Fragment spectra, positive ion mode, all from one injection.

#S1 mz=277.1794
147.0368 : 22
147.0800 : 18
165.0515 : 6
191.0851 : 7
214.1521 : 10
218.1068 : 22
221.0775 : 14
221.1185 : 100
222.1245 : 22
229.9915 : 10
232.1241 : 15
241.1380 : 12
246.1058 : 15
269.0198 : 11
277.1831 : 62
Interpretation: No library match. Candidate ion formulas, none certain: C17H25O3+, score 0.14. Precursor loses C2H7N to 232.1241, C4H8 to 221.1185, C3H9N to 218.1068. RT 338 s.

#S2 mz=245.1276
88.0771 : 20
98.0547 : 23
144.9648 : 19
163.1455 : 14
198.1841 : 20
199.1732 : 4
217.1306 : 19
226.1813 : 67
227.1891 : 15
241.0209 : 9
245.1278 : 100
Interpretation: Tentative composition C14H17N2O2+. This scan alone may not settle the call. RT 244 s.

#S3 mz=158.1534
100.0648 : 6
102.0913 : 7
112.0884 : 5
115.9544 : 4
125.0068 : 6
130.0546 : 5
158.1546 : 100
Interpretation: Tentative composition C9H20NO+. RT 264 s.

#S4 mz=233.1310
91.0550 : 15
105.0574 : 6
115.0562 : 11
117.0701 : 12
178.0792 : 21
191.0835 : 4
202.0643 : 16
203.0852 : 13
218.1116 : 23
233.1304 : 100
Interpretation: Composition C18H17+; not identified further. This scan alone may not settle the call. RT 246 s.
Assigned peaks: 233.1304 C18H17+ precursor; 203.0852 C16H11+ (C2H6 lost); 191.0835 C15H11+ (C3H6 lost); 117.0701 C9H9+ (C9H8 lost); 91.0550 C7H7+ (C11H10 lost)

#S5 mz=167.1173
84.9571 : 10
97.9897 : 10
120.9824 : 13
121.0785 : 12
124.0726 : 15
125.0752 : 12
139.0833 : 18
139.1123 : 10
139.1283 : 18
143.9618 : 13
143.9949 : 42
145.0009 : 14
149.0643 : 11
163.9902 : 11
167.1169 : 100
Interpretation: Tentative composition C9H15N2O+. The call may need more than this one scan. Some main peaks are unassigned, so the spectrum may be mixed. RT 198 s.

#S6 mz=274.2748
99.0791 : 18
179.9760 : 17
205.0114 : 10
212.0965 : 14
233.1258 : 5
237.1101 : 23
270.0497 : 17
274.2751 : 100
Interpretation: Tentative composition C16H36NO2+. This scan alone may not settle the call. RT 286 s.

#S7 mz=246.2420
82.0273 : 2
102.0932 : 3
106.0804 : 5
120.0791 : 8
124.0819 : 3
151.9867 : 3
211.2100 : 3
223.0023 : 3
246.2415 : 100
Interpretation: Composition C14H32NO2+; not identified further. This scan alone may not settle the call. RT 242 s.

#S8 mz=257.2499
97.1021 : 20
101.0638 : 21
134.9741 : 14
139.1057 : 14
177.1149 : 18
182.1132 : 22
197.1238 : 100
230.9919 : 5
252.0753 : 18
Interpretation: Tentative composition C16H33O2+. This scan alone may not settle the call. Some main peaks are unassigned, so the spectrum may be mixed. RT 193 s.

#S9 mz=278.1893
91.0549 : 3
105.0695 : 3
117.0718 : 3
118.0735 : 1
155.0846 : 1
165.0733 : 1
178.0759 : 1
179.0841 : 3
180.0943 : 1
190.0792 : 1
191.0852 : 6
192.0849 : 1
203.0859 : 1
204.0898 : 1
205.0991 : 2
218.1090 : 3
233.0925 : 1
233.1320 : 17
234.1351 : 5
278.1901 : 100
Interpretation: Composition C20H24N+; not identified further. This scan alone may not settle the call. RT 245 s.
Assigned peaks: 278.1901 C20H24N+ precursor; 233.1320 C18H17+ (C2H7N lost); 205.0991 C16H13+ (C4H11N lost); 191.0852 C15H11+ (C5H13N lost); 179.0841 C14H11+ (C6H13N lost); 155.0846 C12H11+ (C8H13N lost); 105.0695 C8H9+ (C12H15N lost); 91.0549 C7H7+ (C13H17N lost)

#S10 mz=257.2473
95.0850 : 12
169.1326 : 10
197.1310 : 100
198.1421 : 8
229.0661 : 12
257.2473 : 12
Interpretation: Tentative composition C16H33O2+. Some main peaks are unassigned, so the spectrum may be mixed. RT 160 s.

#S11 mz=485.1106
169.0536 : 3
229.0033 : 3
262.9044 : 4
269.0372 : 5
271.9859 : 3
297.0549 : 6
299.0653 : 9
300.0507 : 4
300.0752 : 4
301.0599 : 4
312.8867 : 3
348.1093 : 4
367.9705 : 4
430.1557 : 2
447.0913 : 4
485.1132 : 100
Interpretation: Tentative composition C23H21F3N2NaO3S+. Another ion of the same compound would help confirm this. RT 424 s.
Assigned peaks: 485.1132 C23H21F3N2NaO3S+ precursor; 169.0536 C6H8F2N2Na+

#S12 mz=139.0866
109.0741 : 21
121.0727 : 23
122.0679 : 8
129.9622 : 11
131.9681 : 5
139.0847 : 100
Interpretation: C7H11N2O+; most likely C7H10N2O as [M+H]+. No structure assigned. RT 348 s.

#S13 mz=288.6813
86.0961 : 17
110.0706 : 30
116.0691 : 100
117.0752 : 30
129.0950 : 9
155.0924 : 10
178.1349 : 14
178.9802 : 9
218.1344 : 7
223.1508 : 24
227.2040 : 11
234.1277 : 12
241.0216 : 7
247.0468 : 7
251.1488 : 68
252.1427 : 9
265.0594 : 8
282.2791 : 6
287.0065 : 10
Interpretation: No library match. No confident formula. RT 168 s.

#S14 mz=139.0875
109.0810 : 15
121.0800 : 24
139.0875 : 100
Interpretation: Tentative composition C7H11N2O+. This scan alone may not settle the call. RT 417 s.

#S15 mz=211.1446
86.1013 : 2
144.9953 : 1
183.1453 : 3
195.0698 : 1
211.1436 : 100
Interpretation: Tentative composition C11H19N2O2+. RT 350 s.

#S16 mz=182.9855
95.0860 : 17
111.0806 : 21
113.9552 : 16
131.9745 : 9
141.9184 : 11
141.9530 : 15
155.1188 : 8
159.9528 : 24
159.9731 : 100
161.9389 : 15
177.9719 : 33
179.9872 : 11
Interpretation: Reads as inorganic or metal-containing ion. This scan alone may not settle the call. RT 179 s.

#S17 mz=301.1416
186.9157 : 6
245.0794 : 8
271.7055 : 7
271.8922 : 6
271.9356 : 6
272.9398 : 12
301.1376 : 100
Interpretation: Tentative composition C16H22NaO4+. This scan alone may not settle the call. RT 378 s.

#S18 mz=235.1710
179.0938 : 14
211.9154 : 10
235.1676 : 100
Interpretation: Tentative composition C15H23O2+. This scan alone may not settle the call. RT 356 s.

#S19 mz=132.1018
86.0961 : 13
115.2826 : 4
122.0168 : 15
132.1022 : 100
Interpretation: Composition C6H14NO2+; not identified further. This scan alone may not settle the call. RT 285 s.

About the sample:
MS platform: maXis
Run type: blank
Study: Staphylococcus healthy skin isolates
